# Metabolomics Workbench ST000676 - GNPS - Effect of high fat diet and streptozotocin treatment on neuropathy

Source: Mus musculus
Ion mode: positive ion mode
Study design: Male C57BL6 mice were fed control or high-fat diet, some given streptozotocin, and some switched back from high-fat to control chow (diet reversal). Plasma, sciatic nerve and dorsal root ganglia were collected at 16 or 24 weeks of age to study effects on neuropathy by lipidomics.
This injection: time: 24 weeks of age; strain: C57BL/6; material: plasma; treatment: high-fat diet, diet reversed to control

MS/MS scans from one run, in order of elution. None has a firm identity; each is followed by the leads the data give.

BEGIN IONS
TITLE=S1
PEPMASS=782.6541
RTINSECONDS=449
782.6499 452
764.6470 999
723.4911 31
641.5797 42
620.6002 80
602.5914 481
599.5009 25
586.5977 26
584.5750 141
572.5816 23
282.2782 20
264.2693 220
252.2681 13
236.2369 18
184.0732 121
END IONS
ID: Ion formula C46H88NO8+; adduct and structure open.

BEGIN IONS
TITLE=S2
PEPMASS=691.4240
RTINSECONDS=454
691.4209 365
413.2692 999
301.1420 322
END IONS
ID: Ion formula probably C40H60NaO8+.

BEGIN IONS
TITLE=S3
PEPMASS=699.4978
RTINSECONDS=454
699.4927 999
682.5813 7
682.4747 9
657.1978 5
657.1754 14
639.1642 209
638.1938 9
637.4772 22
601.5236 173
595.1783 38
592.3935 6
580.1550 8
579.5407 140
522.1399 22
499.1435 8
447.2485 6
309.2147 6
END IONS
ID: Ion formula probably C37H73NaO8P+. A better scan would help confirm this.

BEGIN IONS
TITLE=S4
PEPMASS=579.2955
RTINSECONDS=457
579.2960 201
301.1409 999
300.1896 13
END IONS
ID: Ion formula probably C32H44NaO8+.

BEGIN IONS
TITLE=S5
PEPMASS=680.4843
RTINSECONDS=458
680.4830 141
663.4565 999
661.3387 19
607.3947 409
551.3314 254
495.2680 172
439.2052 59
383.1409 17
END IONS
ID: Neutral losses: NH3 to 663.4565. [M+NH4]+ of C42H63O4P, probably Tris(2,4-di-tert-butylphenyl)phosphate, CC(C)(C)c1ccc(OP(=O)(Oc2ccc(C(C)(C)C)cc2C(C)(C)C)Oc2ccc(C(C)(C)C)cc2C(C)(C)C)c(C(C)(C)C)c1.
Structure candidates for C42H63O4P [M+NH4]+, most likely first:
- 73% Tris(2,4-di-tert-butylphenyl)phosphate, CC(C)(C)c1ccc(OP(=O)(Oc2ccc(C(C)(C)C)cc2C(C)(C)C)Oc2ccc(C(C)(C)C)cc2C(C)(C)C)c(C(C)(C)C)c1
- 4% tris(3,5-ditert-butylphenyl) phosphate, CC(C)(C)c1cc(OP(=O)(Oc2cc(C(C)(C)C)cc(C(C)(C)C)c2)Oc2cc(C(C)(C)C)cc(C(C)(C)C)c2)cc(C(C)(C)C)c1
- 23% none of these

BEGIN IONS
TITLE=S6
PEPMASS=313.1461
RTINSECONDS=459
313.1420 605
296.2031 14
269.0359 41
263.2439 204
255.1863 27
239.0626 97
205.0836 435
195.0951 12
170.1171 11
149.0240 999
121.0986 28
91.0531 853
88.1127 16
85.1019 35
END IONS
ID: Likely Benzyl butyl phthalate, CCCCOC(=O)c1ccccc1C(=O)OCc1ccccc1 or a close isomer (C19H20O4, [M+H]+). A better scan would help confirm this.
Structure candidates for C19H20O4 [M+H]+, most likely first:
- 87% Benzyl butyl phthalate, CCCCOC(=O)c1ccccc1C(=O)OCc1ccccc1
- 13% none of these

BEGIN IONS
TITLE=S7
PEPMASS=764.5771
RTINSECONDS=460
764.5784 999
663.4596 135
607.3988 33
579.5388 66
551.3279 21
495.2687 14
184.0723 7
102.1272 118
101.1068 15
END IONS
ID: Small ions: 102.1272 C6H16N+, 101.1068 C5H13N2+. No confident formula. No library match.

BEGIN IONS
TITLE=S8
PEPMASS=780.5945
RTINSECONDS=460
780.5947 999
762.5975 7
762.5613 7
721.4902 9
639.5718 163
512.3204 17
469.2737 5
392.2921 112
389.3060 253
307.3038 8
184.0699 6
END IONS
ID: Neutral losses: C2H8NO4P to 639.5718. Tentatively the lipid PE O-40:5 (C45H82NO7P, [M+H]+).

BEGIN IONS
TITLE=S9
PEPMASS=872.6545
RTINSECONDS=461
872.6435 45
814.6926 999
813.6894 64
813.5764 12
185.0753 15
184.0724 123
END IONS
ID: Ion formula probably C50H92NNaO7P+. Some main peaks are unassigned, so the spectrum may be mixed.

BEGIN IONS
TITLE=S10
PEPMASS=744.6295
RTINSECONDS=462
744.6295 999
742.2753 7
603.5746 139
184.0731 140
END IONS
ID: Ion formula probably C43H87NO6P+.

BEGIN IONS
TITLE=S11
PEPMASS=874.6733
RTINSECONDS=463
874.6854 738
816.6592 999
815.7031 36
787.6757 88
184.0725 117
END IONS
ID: Ion formula probably C52H93NO7P+.

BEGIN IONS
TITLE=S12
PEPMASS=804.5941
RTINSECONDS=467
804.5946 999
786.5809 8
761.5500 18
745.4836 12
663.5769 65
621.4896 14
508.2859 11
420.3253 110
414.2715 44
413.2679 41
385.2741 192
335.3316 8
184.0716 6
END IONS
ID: Likely the lipid PE O-42:7 (C47H82NO7P, [M+H]+).

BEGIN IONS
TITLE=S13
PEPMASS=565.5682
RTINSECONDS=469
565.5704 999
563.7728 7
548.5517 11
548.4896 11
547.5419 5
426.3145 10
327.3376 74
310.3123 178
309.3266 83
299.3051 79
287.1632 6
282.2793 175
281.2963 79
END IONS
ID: Likely N-[2-(hexadecanoylamino)ethyl]octadecanamide, CCCCCCCCCCCCCCCCCC(=O)NCCNC(=O)CCCCCCCCCCCCCCC or a close isomer (C36H72N2O2, [M+H]+).
Structure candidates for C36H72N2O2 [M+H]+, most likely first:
- 73% N-[2-(hexadecanoylamino)ethyl]octadecanamide, CCCCCCCCCCCCCCCCCC(=O)NCCNC(=O)CCCCCCCCCCCCCCC
- 27% none of these

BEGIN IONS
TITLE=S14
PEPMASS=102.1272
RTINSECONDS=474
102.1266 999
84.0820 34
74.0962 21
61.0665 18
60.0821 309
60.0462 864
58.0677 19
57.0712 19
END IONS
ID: C6H16N+; most likely C6H15N as [M+H]+. No structure assigned.

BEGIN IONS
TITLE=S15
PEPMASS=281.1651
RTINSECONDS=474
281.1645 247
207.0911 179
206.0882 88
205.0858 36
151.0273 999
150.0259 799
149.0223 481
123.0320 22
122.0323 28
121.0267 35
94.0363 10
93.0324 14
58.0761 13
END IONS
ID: Ion formula probably C16H23O4+. What was isolated is the M+2 isotope of that ion.

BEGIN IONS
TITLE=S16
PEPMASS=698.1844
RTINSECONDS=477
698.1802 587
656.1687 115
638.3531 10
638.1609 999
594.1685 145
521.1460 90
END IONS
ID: Neutral losses: C2H2O to 656.1687, C2H4O2 to 638.1609. No confident formula. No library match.

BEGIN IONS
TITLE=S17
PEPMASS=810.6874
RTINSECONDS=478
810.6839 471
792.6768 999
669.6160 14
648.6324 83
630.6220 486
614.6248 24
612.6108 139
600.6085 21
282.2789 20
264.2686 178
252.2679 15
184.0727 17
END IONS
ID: Neutral losses: C6H12O6 to 630.6220. Tentatively the lipid HexCer 42:2;O2 (C48H91NO8, [M+H]+).

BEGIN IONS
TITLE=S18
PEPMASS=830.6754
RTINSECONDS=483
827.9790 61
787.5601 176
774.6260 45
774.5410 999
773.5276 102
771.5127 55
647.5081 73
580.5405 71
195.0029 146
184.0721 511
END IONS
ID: Ion formula probably C47H93NO8P+. A better scan would help confirm this.

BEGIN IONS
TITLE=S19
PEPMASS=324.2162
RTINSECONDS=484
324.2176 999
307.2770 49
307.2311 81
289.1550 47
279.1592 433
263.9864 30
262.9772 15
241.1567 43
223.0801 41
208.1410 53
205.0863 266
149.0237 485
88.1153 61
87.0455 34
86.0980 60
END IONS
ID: Ion formula probably C18H30NO4+. A better scan would help confirm this.

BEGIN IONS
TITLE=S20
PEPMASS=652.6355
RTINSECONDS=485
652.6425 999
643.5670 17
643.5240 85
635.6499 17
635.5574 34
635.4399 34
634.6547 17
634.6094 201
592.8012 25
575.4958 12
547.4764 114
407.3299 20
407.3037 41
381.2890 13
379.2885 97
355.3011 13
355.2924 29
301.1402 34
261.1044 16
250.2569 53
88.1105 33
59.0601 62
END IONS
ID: Small ions: 88.1105 C5H14N+, 59.0601 C2H7N2+. No confident formula. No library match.

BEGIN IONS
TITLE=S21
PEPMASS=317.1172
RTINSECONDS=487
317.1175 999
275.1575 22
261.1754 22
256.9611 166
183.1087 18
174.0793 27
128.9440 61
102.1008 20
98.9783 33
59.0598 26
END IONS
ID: Ion formula C16H22KO4+; adduct and structure open. Another ion of the same compound would help confirm this.

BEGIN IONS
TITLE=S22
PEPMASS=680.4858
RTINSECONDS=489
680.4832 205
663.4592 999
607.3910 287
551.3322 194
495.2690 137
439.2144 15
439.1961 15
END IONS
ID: Ion formula C42H67NO4P+; adduct and structure open.
